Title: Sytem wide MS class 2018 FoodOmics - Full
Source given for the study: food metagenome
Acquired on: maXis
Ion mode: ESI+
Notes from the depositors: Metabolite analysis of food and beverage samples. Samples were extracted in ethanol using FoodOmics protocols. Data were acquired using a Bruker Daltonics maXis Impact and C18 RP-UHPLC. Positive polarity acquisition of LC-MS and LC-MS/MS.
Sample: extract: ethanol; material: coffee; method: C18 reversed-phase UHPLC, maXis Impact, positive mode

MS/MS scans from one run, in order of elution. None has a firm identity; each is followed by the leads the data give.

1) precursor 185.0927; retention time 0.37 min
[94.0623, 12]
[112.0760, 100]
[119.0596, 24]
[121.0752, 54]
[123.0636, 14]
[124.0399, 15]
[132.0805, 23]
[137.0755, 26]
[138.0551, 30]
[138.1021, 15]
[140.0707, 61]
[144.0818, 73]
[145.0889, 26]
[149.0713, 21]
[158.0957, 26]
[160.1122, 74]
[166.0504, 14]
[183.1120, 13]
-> The ion is C8H13N2O3+.

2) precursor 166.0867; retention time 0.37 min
[92.0507, 23] = C6H6N+ (loss of C3H6O2)
[94.0660, 31] = C6H8N+ (loss of C3H4O2)
[107.0733, 100] = C7H9N+•
[108.0460, 40]
[109.0527, 45] = C6H7NO+•
[120.0817, 21] = C8H10N+ (loss of CH2O2)
[122.0607, 47] = C7H8NO+ (loss of C2H4O)
[123.0674, 36] = C7H9NO+•
[124.0753, 23] = C7H10NO+ (loss of C2H2O)
[136.0420, 15]
[136.0760, 20] = C8H10NO+ (loss of CH2O)
[138.0550, 75] = C7H8NO2+ (loss of C2H4)
[146.0619, 14]
[147.0674, 21] = C9H9NO+•
[151.0632, 16] = C8H9NO2+•
[164.0686, 15]
[164.1076, 15]
[166.0863, 42] = precursor
-> C9H12NO2+; most likely C9H11NO2 as [M+H]+. No structure assigned.

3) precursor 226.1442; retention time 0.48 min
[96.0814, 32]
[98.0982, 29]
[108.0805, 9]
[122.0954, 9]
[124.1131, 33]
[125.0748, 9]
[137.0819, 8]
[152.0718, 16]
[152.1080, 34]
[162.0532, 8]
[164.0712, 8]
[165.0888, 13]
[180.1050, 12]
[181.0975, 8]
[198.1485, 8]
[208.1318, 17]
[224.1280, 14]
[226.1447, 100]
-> Best ion formula, uncertain: C12H20NO3+. A better scan would help confirm this.

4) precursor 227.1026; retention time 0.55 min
[70.0663, 31]
[84.0459, 65]
[116.0716, 39] = C5H10NO2+ (loss of C5H5NO2)
[122.0617, 12]
[122.0845, 14] = C7H10N2+•
[123.0573, 19]
[123.0905, 12]
[124.0748, 12]
[125.0705, 35] = C6H9N2O+ (loss of C4H6O3)
[137.0702, 14]
[137.1066, 12]
[138.0787, 32] = C7H10N2O+•
[139.0884, 29]
[151.0875, 31] = C8H11N2O+ (loss of C2H4O3)
[153.1017, 22] = C8H13N2O+ (loss of C2H2O3)
[180.0643, 16]
[181.0974, 100] = C9H13N2O2+ (loss of CH2O2)
[209.0927, 12] = C10H13N2O3+ (loss of H2O)
-> Best ion formula, uncertain: C10H15N2O4+. This spectrum alone may not be enough to confirm it.

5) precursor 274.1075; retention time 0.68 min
[135.0469, 3]
[138.0540, 4]
[163.0396, 4]
[198.0555, 4] = C12H8NO2+ (loss of C3H8O2)
[215.0851, 3]
[216.0656, 9] = C12H10NO3+ (loss of C3H6O)
[226.0510, 6] = C13H8NO3+ (loss of C2H8O)
[228.1021, 3]
[241.0726, 3]
[242.0784, 2]
[244.0596, 17]
[245.0650, 3]
[258.0784, 8]
[259.0840, 89] = C14H13NO4+•
[260.0895, 7]
[272.0935, 3]
[272.1268, 2]
[274.1077, 100] = precursor
-> C15H16NO4+; most likely C15H15NO4 as [M+H]+. No structure assigned. A better scan would help confirm this.

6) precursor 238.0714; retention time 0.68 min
[108.0453, 9] = C6H6NO+ (loss of C5H6O4)
[118.0643, 14]
[134.0591, 9]
[135.0431, 11]
[136.0391, 18] = C7H6NO2+ (loss of C4H6O3)
[136.0758, 9] = C8H10NO+ (loss of C3H2O4)
[146.0596, 25] = C9H8NO+ (loss of C2H4O4)
[146.0955, 10]
[147.0452, 37] = C9H7O2+ (loss of C2H5NO3)
[148.0436, 13]
[150.0546, 10] = C8H8NO2+ (loss of C3H4O3)
[163.0386, 22]
[164.0712, 100] = C9H10NO2+ (loss of C2H2O3)
[165.0757, 12]
[174.0535, 14]
[192.0659, 85] = C10H10NO3+ (loss of CH2O2)
[192.1028, 23]
[193.0687, 10]
-> C11H12NO5+; most likely C11H11NO5 as [M+H]+. No structure assigned. A better scan would help confirm this.
Ranked candidates for C11H11NO5 [M+H]+: 15% O=C(O)CC1=C(c2ccoc2)CNC1C(=O)O | 85% other

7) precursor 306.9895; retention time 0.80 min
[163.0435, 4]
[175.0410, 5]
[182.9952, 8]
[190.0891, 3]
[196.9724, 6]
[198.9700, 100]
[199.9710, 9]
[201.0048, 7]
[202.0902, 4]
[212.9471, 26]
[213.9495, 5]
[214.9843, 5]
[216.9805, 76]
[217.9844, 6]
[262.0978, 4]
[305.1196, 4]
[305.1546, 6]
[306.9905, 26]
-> Reads as inorganic or metal-containing ion.

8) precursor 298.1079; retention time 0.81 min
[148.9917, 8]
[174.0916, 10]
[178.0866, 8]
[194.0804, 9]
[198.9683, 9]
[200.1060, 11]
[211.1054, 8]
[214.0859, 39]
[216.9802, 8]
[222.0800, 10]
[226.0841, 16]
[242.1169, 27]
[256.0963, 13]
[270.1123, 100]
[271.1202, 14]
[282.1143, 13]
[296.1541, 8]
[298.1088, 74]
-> Reads as metal adduct ion.

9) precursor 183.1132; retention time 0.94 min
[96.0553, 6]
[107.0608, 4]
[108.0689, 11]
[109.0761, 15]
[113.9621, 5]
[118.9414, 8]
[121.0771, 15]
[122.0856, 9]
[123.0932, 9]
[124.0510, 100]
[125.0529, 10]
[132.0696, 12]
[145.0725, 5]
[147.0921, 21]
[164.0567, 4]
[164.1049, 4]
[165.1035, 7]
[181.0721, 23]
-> C9H15N2O2+; most likely C9H14N2O2 as [M+H]+. No structure assigned.

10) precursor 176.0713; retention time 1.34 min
[81.0350, 23]
[91.0544, 8] = C7H7+ (loss of C3H3NO2)
[103.0553, 13] = C8H7+ (loss of C2H3NO2)
[106.0668, 10]
[107.0740, 22] = C7H9N+•
[108.0446, 9] = C6H6NO+ (loss of C4H4O)
[120.0814, 88] = C8H10N+ (loss of C2O2)
[121.0843, 14]
[127.0248, 16]
[130.0650, 8] = C9H8N+ (loss of CH2O2)
[131.0493, 8] = C9H7O+ (loss of CH3NO)
[132.0827, 32]
[133.0527, 9]
[134.0600, 100] = C8H8NO+ (loss of C2H2O)
[146.0603, 18] = C9H8NO+ (loss of CH2O)
[147.0671, 11]
[148.0773, 15]
[176.0714, 78] = precursor
-> C10H10NO2+; most likely C10H9NO2 as [M+H]+. No structure assigned.

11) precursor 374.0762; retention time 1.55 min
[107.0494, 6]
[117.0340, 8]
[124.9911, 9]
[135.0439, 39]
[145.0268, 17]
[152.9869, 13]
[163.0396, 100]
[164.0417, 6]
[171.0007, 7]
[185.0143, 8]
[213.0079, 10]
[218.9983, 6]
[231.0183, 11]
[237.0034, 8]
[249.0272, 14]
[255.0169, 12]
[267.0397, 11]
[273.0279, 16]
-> Fragments with one fitting formula: 107.0494 C7H7O+.

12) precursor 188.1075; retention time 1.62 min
[94.0655, 5] = C6H8N+ (loss of C6H6O)
[103.0568, 3]
[107.0741, 22] = C7H9N+•
[117.0578, 3]
[121.9637, 5]
[125.0479, 10]
[130.0634, 3]
[131.0505, 4] = C9H7O+ (loss of C3H7N)
[134.0623, 3]
[144.0815, 47] = C10H10N+ (loss of C2H4O)
[145.0866, 14]
[158.0942, 7]
[160.1125, 7] = C11H14N+ (loss of CO)
[171.0946, 3]
[172.0786, 5]
[173.0834, 3]
[175.0662, 3]
[188.1077, 100] = precursor
-> Best ion formula, uncertain: C12H14NO+. This spectrum alone may not be enough to confirm it.

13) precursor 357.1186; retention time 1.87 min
[93.0358, 3]
[95.0510, 3]
[107.0490, 3]
[111.0428, 9]
[117.0350, 4]
[123.0444, 100] = C7H7O2+
[124.0484, 5]
[135.0450, 13] = C8H7O2+
[137.0595, 10] = C8H9O2+
[139.0397, 5] = C7H7O3+
[145.0292, 7] = C9H5O2+
[147.0458, 3]
[148.0758, 3]
[163.0398, 66]
[164.0437, 8]
[165.0550, 84] = C9H9O3+ (loss of C7H12O6)
[166.0568, 6]
-> [M+H]+ of C16H20O9; a weak lead is O=C(CCc1ccc(O)c(O)c1)OC1CC(O)(C(=O)O)CC(O)C1O or something close to it. Class: Organooxygen compounds.
Ranked candidates for C16H20O9 [M+H]+: 36% O=C(CCc1ccc(O)c(O)c1)OC1CC(O)(C(=O)O)CC(O)C1O | 3% O=C(CCc1ccc(O)c(O)c1)OC1C(O)CC(O)(C(=O)O)CC1O (in silico) | 61% other

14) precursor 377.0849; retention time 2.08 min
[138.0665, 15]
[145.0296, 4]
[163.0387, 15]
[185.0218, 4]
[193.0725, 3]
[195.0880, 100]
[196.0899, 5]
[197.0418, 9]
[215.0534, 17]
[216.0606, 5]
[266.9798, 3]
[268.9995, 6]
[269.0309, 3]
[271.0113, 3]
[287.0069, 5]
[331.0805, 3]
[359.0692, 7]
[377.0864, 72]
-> The ion is C16H18NaO9+. A better scan would help confirm this.

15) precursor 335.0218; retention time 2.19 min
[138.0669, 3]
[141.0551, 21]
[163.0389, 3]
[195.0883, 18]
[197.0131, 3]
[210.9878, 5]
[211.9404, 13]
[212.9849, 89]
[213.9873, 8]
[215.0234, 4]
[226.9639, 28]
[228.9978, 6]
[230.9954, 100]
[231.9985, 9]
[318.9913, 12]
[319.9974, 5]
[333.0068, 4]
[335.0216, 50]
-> Tentative formulas, best first: C9H12N4O6PS+ 0.28.
